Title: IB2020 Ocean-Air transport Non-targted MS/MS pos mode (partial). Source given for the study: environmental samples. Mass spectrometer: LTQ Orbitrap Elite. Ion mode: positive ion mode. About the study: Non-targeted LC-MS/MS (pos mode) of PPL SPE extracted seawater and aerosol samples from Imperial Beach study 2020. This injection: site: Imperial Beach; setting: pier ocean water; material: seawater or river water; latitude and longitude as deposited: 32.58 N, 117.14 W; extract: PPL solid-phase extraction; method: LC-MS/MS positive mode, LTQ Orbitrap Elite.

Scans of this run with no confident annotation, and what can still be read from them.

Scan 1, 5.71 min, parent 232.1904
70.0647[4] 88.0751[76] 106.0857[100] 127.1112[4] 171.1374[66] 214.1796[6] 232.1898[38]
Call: [M+H]+ of C12H25NO3, probably N,N-bis(2-hydroxyethyl)octanamide, CCCCCCCC(=O)N(CCO)CCO. Likely class: Fatty Acyls.
Annotated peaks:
- 88.0751 C4H10NO+
- 106.0857 C4H12NO2+ from *N(CCO)CCO
- 127.1112 C8H15O+ from *C(=O)CCCCCCC
- 171.1374 C10H19O2+
- 214.1796 C12H24NO2+
- 232.1898 precursor
Chance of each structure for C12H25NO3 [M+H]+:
- N,N-bis(2-hydroxyethyl)octanamide, CCCCCCCC(=O)N(CCO)CCO: 0.78
- not listed: 0.22

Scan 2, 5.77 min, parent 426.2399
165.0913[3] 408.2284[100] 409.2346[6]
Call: Ion formula probably C23H37ClNO4+.
Annotated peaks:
- 408.2284 C23H35ClNO3+
Chance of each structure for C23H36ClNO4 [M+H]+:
- CC(=CCC1CCCC2(CCCC2C(C)C=CC(O)C=C(Cl)CCO)N1)C(=O)O: 0.22
- not listed: 0.78

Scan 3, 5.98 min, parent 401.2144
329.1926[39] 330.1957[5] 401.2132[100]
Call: Likely formula C18H34O8 ([M+Na]+, ion C18H34NaO8+).
Annotated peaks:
- 329.1926 C15H30NaO6+
- 401.2132 precursor
